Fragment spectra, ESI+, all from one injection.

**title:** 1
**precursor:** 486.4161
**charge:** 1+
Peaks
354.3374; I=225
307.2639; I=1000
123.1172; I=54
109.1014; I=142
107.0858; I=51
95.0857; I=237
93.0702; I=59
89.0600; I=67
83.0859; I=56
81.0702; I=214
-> Tentative composition C28H56NO5+. The call may need more than this one scan. Much of the strong signal is not assigned to this ion. Eluted at 12.1 min.

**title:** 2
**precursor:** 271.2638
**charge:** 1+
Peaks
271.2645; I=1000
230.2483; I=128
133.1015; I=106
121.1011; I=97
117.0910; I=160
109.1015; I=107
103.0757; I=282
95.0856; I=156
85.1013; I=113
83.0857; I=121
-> [M+H]+ of C17H34O2; probably Methyl hexadecanoate, CCCCCCCCCCCCCCCC(=O)OC or a near isomer. Estimated probability 0.80. Eluted at 12.2 min.
Fragment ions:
83.0857 C6H11+
85.1013 C6H13+
95.0856 C7H11+
103.0757 C5H11O2+
109.1015 C8H13+
117.0910 C6H13O2+
121.1011 C9H13+
271.2645 C17H35O2+ (precursor)
Chance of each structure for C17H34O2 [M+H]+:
Methyl hexadecanoate, CCCCCCCCCCCCCCCC(=O)OC 0.29
other 0.71

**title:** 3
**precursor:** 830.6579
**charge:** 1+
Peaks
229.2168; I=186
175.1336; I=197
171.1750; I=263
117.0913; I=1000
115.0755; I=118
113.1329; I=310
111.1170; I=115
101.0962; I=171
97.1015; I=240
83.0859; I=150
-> Ion C43H92NO13+, likely [M+NH4]+ of C43H88O13; structure open. Estimated probability 0.78. Eluted at 12.2 min.
Fragment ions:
83.0859 C6H11+
97.1015 C7H13+
101.0962 C6H13O+
111.1170 C8H15+
113.1329 C8H17+
115.0755 C6H11O2+
117.0913 C6H13O2+
171.1750 C11H23O+
175.1336 C9H19O3+
229.2168 C14H29O2+

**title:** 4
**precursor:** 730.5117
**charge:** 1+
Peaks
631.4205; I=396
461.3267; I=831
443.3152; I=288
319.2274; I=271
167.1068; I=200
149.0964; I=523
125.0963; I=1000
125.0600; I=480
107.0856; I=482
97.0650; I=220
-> [M+NH4]+ of C39H68O11; a weak lead is CCCOC1CC2(CCC(C)(C3CCC(CC)(C4OC(C5OC(O)(CO)C(C)CC5C)CC4C)O3)O2)OC(C(C)C(OC)C(C)C(=O)O)C1C or something close to it. Estimated probability 0.50. Eluted at 12.3 min.
Fragment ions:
97.0650 C6H9O+
107.0856 C8H11+
125.0600 C7H9O2+
125.0963 C8H13O+
149.0964 C10H13O+
167.1068 C10H15O2+
319.2274 C20H31O3+
631.4205 C37H59O8+ loss of C2H13NO3

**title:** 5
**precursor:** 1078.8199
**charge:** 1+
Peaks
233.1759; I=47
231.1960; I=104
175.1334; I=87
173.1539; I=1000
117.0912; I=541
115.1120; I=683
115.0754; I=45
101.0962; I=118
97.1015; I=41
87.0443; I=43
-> Low-mass fragments fit 173.1539 C10H21O2+, 117.0912 C6H13O2+, 115.1120 C7H15O+, 101.0962 C6H13O+. Eluted at 12.4 min.

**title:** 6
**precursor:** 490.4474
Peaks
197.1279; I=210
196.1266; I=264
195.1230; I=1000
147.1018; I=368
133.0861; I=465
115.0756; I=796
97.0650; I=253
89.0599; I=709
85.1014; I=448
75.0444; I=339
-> Tentative composition C28H60NO5+. Estimated probability 0.57. Eluted at 12.5 min.
Fragment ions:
75.0444 C3H7O2+
85.1014 C6H13+
97.0650 C6H9O+
115.0756 C6H11O2+
147.1018 C7H15O3+
195.1230 C8H19O5+

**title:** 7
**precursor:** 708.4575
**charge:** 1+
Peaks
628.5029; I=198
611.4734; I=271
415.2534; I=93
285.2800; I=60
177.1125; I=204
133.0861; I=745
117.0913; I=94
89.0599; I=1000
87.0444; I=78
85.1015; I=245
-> Ion C32H70NO13S+, likely [M+NH4]+ of C32H66O13S; structure open. Estimated probability 0.84. Eluted at 12.5 min.
Fragment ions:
85.1015 C6H13+
87.0444 C4H7O2+
89.0599 C4H9O2+
117.0913 C6H13O2+
177.1125 C8H17O4+
285.2800 C18H37O2+
415.2534 C18H39O10+
611.4734 C32H67O10+ loss of H3NO3S
Chance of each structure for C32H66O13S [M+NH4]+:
CCCCCCCCCCCCCCOCCOCCOCCOCCOCCOCCOCCOCCOCCOS(=O)(=O)O 0.50
other 0.50

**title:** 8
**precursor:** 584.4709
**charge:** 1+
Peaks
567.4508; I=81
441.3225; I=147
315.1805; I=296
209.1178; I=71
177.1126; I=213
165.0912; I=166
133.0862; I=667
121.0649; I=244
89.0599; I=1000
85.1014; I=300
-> Low-mass fragments fit 165.0912 C10H13O2+, 121.0649 C8H9O+, 89.0599 C4H9O2+, 85.1014 C6H13+. Eluted at 12.5 min.

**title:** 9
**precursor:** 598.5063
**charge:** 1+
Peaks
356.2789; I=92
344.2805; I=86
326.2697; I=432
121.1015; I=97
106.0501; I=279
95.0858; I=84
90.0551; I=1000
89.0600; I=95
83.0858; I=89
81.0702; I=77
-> [M+H]+ of C35H67NO6; a weak lead is CC(C)CCCCCCCCCCCC(=O)OC(CCCCCCCCCCCC(C)C)CC(=O)NC(CO)C(=O)O or something close to it. Likely class: Carboxylic acids and derivatives. Estimated probability 0.54. Eluted at 12.8 min.
Fragment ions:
81.0702 C6H9+
83.0858 C6H11+
90.0551 C3H8NO2+
95.0858 C7H11+
106.0501 C3H8NO3+
121.1015 C9H13+
326.2697 C19H36NO3+
344.2805 C19H38NO4+
Chance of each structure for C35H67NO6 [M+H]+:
CC(C)CCCCCCCCCCCC(=O)OC(CCCCCCCCCCCC(C)C)CC(=O)NC(CO)C(=O)O 0.54
other 0.46

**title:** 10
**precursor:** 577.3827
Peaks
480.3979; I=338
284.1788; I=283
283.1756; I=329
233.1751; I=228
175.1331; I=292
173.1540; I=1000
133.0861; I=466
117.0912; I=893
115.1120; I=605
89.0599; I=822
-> Ion C26H58NO10S+, likely [M+NH4]+ of C26H54O10S; structure open. What was isolated is the M+1 isotope of that ion. Estimated probability 0.72. Eluted at 12.8 min.

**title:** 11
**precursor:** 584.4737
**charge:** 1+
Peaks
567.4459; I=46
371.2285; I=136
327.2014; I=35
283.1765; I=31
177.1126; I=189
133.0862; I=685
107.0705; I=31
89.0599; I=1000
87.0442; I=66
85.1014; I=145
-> [M+NH4]+ of C30H62O9; a weak lead is CCCCCCCCCCCCCCOCCOCCOCCOCCOCCOCCOCCOCCO or something close to it. Likely class: Organooxygen compounds. Estimated probability 0.53. Eluted at 13.0 min.
Fragment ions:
85.1014 C6H13+
87.0442 C4H7O2+
89.0599 C4H9O2+
177.1126 C8H17O4+
371.2285 C16H35O9+
567.4459 C30H63O9+ loss of NH3
Chance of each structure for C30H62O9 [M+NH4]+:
CCCCCCCCCCCCCCOCCOCCOCCOCCOCCOCCOCCOCCO 0.38
other 0.62

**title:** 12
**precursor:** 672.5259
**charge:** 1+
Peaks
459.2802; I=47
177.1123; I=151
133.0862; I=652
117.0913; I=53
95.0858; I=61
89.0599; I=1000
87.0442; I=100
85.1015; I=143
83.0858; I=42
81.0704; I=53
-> Ion C34H74NO11+, likely [M+NH4]+ of C34H70O11; structure open. Estimated probability 0.90. Eluted at 13.0 min.
Fragment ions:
81.0704 C6H9+
83.0858 C6H11+
85.1015 C6H13+
87.0442 C4H7O2+
89.0599 C4H9O2+
95.0858 C7H11+
117.0913 C6H13O2+
177.1123 C8H17O4+
459.2802 C20H43O11+
Chance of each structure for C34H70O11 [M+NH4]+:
CCCCCCCCCCCCCCOCCOCCOCCOCCOCCOCCOCCOCCOCCOCCO 0.28
CCCCCCCCCCCCC(C)OCCOCCOCCOCCOCCOCCOCCOCCOCCOCCO (in silico) 0.05
other 0.67

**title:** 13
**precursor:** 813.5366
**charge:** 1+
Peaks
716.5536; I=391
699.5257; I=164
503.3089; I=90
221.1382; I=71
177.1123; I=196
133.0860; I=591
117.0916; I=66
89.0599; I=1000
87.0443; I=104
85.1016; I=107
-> Low-mass fragments fit 117.0916 C6H13O2+, 89.0599 C4H9O2+, 87.0443 C4H7O2+, 85.1016 C6H13+. Eluted at 13.0 min.

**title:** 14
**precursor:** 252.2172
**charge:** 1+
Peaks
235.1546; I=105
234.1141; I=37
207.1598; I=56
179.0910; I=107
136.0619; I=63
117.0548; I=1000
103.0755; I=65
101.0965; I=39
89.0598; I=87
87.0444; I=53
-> Tentative composition C12H30NO4+. Estimated probability 0.53. Eluted at 14.4 min.
Fragment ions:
87.0444 C4H7O2+
89.0598 C4H9O2+
103.0755 C5H11O2+
117.0548 C5H9O3+
207.1598 C10H23O4+ loss of C2H7N

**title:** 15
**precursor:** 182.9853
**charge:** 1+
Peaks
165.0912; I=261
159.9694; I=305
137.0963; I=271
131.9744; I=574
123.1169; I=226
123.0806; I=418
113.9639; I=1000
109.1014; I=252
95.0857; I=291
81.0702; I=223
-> Likely iron adduct ion: FeC5H7N2O2+. A better scan would help confirm this. Estimated probability 0.92. Eluted at 15.0 min.

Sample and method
Source given for the study: environmental samples
MS platform: Q Exactive
Study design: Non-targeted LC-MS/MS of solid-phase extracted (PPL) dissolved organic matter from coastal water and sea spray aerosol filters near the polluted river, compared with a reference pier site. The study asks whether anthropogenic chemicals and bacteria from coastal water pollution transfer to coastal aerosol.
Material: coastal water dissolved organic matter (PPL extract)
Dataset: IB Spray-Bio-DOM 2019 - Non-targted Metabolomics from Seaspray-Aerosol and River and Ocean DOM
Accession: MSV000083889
